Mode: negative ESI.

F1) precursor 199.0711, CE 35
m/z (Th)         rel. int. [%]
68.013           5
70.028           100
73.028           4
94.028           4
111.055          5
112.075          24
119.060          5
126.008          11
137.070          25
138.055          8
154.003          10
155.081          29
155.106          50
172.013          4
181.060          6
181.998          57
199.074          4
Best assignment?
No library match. Formula: undetermined. Neutral losses: C5H7NO3 to 70.028. Fragments with one fitting formula: 70.028 C3H4NO-. The spectrum may be mixed. RT 5.1 min.

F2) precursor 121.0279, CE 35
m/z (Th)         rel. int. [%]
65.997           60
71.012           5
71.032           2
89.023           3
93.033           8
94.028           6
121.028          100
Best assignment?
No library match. Formula: undetermined. Neutral losses: CO to 93.033. RT 5.1 min.

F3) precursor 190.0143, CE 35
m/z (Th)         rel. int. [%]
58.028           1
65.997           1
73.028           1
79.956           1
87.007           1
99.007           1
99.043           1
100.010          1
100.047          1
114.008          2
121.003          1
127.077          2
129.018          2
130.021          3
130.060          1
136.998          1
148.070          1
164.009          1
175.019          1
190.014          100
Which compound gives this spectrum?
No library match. Formula: undetermined. Fragments with one fitting formula: 87.007 C3H3O3-, 73.028 C3H5O2-, 58.028 C2H4NO-. RT 5.1 min.

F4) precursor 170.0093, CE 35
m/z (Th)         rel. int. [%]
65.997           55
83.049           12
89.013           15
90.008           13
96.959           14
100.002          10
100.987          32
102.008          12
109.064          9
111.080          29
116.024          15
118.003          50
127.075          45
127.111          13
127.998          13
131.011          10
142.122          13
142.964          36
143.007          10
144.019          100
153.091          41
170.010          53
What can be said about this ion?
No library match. Formula: undetermined. Fragments with one fitting formula: 100.002 C3H2NO3-. RT 5.2 min.

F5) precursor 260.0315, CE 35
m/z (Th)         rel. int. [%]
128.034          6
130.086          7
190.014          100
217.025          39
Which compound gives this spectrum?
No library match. Formula candidates: C9H11NO6P- (77% of fragment height). Top candidate: [M-H]- of C9H12NO6P. Assuming C9H11NO6P-: fragment formulas: 217.025 C8H10O5P-, 128.034 C5H6NO3-. Neutral losses: HNCO to 217.025. RT 5.2 min.

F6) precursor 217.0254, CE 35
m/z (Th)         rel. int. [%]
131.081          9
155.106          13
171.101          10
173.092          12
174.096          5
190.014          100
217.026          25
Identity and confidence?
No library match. Formula: undetermined. Neutral losses: HCN to 190.014. RT 5.2 min.

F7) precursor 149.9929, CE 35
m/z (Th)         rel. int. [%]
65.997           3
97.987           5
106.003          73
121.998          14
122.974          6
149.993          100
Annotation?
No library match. Formula: undetermined. Neutral losses: CO to 121.998, CO2 to 106.003. RT 5.3 min.

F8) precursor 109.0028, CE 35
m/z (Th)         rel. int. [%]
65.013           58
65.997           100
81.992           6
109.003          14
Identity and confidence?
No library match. Formula: undetermined. Neutral losses: HNCO to 65.997, CO2 to 65.013. RT 5.3 min.

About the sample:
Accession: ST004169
